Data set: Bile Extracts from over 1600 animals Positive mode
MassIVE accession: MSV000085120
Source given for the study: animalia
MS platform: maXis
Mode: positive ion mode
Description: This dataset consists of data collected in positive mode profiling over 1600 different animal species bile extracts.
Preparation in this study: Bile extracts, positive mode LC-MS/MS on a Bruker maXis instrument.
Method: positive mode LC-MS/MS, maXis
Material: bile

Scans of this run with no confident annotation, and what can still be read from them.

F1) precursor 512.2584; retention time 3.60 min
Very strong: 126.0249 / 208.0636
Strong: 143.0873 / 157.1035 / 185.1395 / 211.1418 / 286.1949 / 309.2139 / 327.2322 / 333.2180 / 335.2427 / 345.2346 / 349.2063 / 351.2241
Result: No confident formula. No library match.

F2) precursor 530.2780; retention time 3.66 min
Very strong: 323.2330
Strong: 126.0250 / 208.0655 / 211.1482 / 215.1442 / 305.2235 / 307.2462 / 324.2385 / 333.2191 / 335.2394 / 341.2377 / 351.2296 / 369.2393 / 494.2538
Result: C26H44NO8S+; most likely C26H43NO8S as [M+H]+. No structure assigned. Likely class: Steroids and steroid derivatives. This scan alone may not settle the call. Confidence 0.86.
Assigned peaks: 494.2538 C26H40NO6S+ | 369.2393 C24H33O3+ | 351.2296 C24H31O2+ | 333.2191 C24H29O+ | 215.1442 C15H19O+ | 211.1482 C16H19+
Ranked candidates for C26H43NO8S [M+H]+: CC(C=CC(=O)NCCS(=O)(=O)O)C1CCC2C3C(O)C(O)C4CC(O)CCC4(C)C3CC(O)C12C 24% | something else 76%

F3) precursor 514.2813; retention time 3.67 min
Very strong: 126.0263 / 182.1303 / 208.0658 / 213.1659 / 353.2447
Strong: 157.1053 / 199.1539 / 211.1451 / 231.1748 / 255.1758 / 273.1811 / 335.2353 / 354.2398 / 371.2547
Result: C26H44NO7S+; most likely C26H43NO7S as [M+H]+. No structure assigned. Likely class: Steroids and steroid derivatives. Confidence 0.85.
Assigned peaks: 353.2447 C24H33O2+ | 335.2353 C24H31O+ | 231.1748 C16H23O+ | 213.1659 C13H25S+ | 157.1053 C9H17S+
Ranked candidates for C26H43NO7S [M+H]+: 7-oxo-taurodeoxycholate, CC(CCC(=O)NCCS(=O)(=O)O)C1CCC2C3C(=O)CC4CC(O)CCC4(C)C3CC(O)C12C 12% | CC(C=CC(=O)NCCS(=O)(=O)O)C1CCC2C3C(O)C(O)C4CC(O)CCC4(C)C3CCC12C 6% | CC(CCC(=O)NCCS(=O)(=O)O)C1C(=O)CC2C3C(O)CC4CC(O)CCC4(C)C3CCC21C (in silico) 5% | something else 77%

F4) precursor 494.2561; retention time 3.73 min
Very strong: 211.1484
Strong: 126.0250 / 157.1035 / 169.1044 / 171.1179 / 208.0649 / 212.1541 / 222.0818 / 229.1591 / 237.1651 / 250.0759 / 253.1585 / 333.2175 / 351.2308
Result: Ion formula probably C26H40NO6S+. Likely class: Steroids and steroid derivatives. This scan alone may not settle the call. Confidence 0.85.
Assigned peaks: 351.2308 C24H31O2+ | 253.1585 C18H21O+ | 250.0759 C9H16NO5S+ | 229.1591 C16H21O+ | 211.1484 C16H19+ | 208.0649 C7H14NO4S+ | 171.1179 C13H15+ | 169.1044 C10H17S+ | 157.1035 C9H17S+

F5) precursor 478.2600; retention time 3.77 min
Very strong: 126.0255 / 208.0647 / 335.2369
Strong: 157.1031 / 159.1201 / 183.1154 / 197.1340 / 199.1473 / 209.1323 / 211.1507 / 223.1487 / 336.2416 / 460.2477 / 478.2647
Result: C26H40NO5S+; most likely C26H43NO7S as [M+H-2H2O]+. No structure assigned. Likely class: Steroids and steroid derivatives. Confidence 0.84.
Assigned peaks: 478.2647 precursor | 460.2477 C26H38NO4S+ | 335.2369 C24H31O+ | 223.1487 C17H19+ | 211.1507 C13H23S+ | 209.1323 C16H17+ | 208.0647 C7H14NO4S+ | 199.1473 C15H19+ | 183.1154 C14H15+ | 159.1201 C9H19S+
Ranked candidates for C26H43NO7S [M+H-2H2O]+: 7-oxo-taurodeoxycholate, CC(CCC(=O)NCCS(=O)(=O)O)C1CCC2C3C(=O)CC4CC(O)CCC4(C)C3CC(O)C12C 12% | something else 88%

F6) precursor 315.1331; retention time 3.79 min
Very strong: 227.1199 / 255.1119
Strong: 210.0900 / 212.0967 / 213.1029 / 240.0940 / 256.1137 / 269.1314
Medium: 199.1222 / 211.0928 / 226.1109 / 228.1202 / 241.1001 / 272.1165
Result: Ion formula C17H19N2O4+; adduct and structure open. This scan alone may not settle the call.

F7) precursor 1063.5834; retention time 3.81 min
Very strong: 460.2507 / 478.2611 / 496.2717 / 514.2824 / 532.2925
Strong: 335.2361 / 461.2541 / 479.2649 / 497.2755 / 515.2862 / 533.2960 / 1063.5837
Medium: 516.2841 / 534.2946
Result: Ion formula C52H91N2O16S2+; adduct and structure open. Likely class: Steroids and steroid derivatives. Confidence 0.94.

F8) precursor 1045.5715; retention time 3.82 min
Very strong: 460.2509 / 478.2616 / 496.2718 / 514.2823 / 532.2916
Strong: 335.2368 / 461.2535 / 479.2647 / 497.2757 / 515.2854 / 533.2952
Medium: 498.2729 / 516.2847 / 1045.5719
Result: Ion formula probably C52H89N2O15S2+. Another ion of the same compound would help confirm this. Confidence 0.74.
